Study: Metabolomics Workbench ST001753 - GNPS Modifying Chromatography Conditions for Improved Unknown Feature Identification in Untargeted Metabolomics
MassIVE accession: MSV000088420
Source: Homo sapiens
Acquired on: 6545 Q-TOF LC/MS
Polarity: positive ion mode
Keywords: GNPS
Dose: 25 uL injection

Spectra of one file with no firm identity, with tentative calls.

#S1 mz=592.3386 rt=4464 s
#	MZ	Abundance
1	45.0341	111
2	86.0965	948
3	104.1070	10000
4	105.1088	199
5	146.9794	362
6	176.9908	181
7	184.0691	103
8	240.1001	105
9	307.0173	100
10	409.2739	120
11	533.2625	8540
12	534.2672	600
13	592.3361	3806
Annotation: A weak lead: LPC 22:5, C30H52NO7P, [M+Na]+. Estimated probability 0.57.
Assigned peaks: 592.3361 C30H52NNaO7P+ precursor; 533.2625 C27H43NaO7P+ (C3H9N lost); 104.1070 C5H14NO+; 86.0965 C5H12N+

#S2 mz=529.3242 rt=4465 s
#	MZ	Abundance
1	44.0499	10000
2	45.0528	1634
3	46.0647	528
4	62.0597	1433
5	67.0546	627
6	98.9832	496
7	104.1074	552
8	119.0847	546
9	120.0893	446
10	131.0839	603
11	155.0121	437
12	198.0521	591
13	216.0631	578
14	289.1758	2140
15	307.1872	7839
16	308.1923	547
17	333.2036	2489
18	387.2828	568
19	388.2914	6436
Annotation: Fragments with one fitting formula: 104.1074 C5H14NO+, 67.0546 C5H7+, 62.0597 C2H8NO+, 46.0647 C2H8N+, 44.0499 C2H6N+. No confident formula. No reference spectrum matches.

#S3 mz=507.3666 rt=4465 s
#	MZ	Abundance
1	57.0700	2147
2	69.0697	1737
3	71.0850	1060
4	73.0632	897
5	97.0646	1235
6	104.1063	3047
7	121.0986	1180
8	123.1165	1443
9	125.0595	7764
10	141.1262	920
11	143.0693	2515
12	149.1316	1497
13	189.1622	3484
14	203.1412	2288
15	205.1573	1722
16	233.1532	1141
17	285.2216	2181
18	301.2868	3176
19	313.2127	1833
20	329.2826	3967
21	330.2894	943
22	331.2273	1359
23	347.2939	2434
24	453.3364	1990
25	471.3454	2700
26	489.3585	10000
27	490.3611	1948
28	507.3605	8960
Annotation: Fragments with one fitting formula: 125.0595 C7H9O2+, 123.1165 C9H15+, 97.0646 C6H9O+, 71.0850 C5H11+, 69.0697 C5H9+, 57.0700 C4H9+. No confident formula. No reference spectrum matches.

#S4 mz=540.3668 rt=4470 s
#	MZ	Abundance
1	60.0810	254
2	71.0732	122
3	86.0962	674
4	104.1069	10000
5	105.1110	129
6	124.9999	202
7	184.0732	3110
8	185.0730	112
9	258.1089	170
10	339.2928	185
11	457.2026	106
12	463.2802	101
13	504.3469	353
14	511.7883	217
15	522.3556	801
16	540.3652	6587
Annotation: A weak lead: LPC 18:0;O, C26H54NO8P, [M+H]+. Estimated probability 0.82.
Assigned peaks: 540.3652 C26H55NO8P+ precursor; 522.3556 C26H53NO7P+ (H2O lost); 184.0732 C5H15NO4P+; 104.1069 C5H14NO+; 86.0962 C5H12N+

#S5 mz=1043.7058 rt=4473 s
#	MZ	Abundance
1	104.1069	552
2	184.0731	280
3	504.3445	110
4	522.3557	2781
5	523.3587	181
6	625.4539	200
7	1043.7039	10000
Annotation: The ion is C52H105N2O14P2+.

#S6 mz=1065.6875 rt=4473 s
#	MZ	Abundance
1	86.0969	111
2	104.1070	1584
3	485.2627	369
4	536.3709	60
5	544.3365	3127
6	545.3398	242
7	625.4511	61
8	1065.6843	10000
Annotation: The ion is C52H104N2NaO14P2+.

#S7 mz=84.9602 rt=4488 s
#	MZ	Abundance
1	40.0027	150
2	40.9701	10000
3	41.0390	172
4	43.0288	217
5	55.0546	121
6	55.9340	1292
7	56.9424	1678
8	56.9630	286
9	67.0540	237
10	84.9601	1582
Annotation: Likely inorganic or metal-containing ion. Estimated probability 0.80.

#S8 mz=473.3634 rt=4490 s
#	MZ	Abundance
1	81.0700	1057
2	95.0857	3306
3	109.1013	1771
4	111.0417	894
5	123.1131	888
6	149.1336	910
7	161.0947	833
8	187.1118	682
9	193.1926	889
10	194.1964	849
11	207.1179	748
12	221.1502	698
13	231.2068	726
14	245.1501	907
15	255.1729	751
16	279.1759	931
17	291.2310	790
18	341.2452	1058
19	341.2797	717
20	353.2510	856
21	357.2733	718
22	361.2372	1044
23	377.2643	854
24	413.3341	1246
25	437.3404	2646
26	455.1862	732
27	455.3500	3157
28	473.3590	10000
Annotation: Neutral losses: H2O to 455.3500, 2 H2O to 437.3404. Fragments with one fitting formula: 109.1013 C8H13+, 95.0857 C7H11+, 81.0700 C6H9+. No confident formula. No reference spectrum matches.

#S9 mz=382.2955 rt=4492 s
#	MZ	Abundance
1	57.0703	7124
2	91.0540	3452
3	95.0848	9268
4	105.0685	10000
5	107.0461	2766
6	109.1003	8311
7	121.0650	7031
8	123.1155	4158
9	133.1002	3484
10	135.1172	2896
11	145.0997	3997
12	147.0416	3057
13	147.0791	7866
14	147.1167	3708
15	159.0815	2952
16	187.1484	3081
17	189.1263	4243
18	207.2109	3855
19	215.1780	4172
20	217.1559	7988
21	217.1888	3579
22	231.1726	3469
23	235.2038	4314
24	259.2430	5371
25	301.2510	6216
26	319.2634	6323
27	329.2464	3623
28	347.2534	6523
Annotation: Tentative composition C22H40NO4+.

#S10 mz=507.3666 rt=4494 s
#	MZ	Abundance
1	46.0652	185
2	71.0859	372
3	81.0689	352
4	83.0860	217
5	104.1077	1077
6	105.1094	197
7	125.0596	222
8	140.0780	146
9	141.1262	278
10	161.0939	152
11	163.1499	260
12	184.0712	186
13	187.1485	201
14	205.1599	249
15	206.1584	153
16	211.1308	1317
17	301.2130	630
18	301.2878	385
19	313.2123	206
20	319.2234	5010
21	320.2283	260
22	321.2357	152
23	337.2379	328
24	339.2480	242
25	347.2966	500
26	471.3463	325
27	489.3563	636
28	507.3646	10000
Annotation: Ion C28H52NaO6+, likely [M+Na]+ of C28H52O6; structure open. Estimated probability 0.75.
Assigned peaks: 507.3646 C28H52NaO6+ precursor; 337.2379 C20H33O4+ (C8H19NaO2 lost); 319.2234 C18H32NaO3+ (C10H20O3 lost); 301.2878 C22H37+; 301.2130 C18H30NaO2+; 211.1308 C10H20NaO3+; 187.1485 C14H19+; 125.0596 C7H9O2+; 83.0860 C6H11+; 81.0689 C6H9+; 71.0859 C5H11+

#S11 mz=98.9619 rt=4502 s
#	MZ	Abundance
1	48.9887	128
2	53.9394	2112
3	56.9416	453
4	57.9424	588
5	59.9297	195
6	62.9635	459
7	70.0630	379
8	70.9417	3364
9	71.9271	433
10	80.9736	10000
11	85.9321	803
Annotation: Likely inorganic or metal-containing ion. Estimated probability 0.80.

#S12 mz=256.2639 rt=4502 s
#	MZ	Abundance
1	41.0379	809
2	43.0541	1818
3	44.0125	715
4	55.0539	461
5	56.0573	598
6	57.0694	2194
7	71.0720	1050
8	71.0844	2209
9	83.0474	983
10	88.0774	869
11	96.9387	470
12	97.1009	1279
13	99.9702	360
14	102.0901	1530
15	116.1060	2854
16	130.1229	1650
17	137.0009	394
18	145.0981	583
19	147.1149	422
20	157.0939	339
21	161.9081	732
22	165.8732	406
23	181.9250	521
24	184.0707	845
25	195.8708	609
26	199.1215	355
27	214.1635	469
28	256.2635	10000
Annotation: Ion C16H34NO+, likely [M+H]+ of C16H33NO; structure open.

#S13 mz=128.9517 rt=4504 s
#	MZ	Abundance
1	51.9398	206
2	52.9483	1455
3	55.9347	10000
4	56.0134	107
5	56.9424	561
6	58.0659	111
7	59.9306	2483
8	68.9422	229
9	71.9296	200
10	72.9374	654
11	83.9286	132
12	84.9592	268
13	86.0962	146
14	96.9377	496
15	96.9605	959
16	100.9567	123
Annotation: Likely inorganic or metal-containing ion. Estimated probability 0.80.

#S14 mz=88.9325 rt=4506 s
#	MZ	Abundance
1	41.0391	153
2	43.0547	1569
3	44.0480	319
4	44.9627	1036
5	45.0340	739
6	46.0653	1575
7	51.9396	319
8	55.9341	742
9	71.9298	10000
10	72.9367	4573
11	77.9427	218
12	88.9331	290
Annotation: Likely inorganic or metal-containing ion. Estimated probability 0.80.

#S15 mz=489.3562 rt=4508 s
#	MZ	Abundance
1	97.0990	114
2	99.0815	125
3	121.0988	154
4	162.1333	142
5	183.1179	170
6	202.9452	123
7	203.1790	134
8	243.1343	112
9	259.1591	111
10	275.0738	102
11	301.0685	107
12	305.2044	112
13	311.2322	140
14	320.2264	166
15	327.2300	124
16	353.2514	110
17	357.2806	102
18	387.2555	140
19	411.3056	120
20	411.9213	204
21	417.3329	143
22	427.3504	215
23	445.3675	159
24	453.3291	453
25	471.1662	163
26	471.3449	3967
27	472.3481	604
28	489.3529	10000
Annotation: Tentative composition C28H50NaO5+. Estimated probability 0.55.
Assigned peaks: 489.3529 C28H50NaO5+ precursor; 471.3449 C28H48NaO4+ (H2O lost)

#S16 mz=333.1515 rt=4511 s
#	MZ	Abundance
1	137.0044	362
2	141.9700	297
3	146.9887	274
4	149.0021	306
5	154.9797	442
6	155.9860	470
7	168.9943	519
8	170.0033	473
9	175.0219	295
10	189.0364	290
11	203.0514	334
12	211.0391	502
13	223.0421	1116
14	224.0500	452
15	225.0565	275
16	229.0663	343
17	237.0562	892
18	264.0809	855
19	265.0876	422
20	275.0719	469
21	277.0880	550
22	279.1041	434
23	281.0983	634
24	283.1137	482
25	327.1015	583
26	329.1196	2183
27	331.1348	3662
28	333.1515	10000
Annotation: Neutral losses: C4H8 to 277.0880, C5H8 to 265.0876. No confident formula. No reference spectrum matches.

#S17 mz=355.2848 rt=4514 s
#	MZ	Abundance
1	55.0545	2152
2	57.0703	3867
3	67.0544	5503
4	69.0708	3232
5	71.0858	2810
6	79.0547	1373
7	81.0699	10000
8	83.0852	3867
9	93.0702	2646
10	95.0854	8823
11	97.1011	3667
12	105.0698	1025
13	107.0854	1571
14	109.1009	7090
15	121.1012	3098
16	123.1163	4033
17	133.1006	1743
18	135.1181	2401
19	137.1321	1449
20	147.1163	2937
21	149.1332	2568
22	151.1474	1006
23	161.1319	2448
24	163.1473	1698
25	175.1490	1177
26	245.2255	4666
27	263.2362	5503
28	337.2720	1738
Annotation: Ion C21H39O4+, likely [M+H]+ of C21H38O4; structure open. Estimated probability 0.96.
Assigned peaks: 263.2362 C18H31O+ (C3H8O3 lost); 245.2255 C18H29+ (C3H10O4 lost); 163.1473 C12H19+ (C9H20O4 lost); 161.1319 C12H17+ (C9H22O4 lost); 151.1474 C11H19+; 149.1332 C11H17+; 147.1163 C11H15+; 137.1321 C10H17+; 133.1006 C10H13+; 123.1163 C9H15+; 121.1012 C9H13+; 109.1009 C8H13+; 107.0854 C8H11+; 105.0698 C8H9+; 97.1011 C7H13+; 95.0854 C7H11+; 93.0702 C7H9+; 83.0852 C6H11+; 81.0699 C6H9+; 79.0547 C6H7+; 71.0858 C5H11+; 67.0544 C5H7+; 57.0703 C4H9+; 55.0545 C4H7+

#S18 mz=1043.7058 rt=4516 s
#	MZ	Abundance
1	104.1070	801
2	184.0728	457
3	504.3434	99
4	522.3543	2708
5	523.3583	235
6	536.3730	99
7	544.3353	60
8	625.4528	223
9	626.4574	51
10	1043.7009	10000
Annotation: The ion is C52H105N2O14P2+.

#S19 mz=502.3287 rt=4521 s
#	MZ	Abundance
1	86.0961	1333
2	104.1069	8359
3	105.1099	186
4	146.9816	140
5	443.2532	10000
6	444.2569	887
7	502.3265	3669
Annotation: Ion C24H50NNaO6P+, likely [M+Na]+ of C24H50NO6P; structure open. Estimated probability 1.00.
Assigned peaks: 502.3265 C24H50NNaO6P+ precursor; 443.2532 C21H41NaO6P+ (C3H9N lost); 104.1069 C5H14NO+; 86.0961 C5H12N+
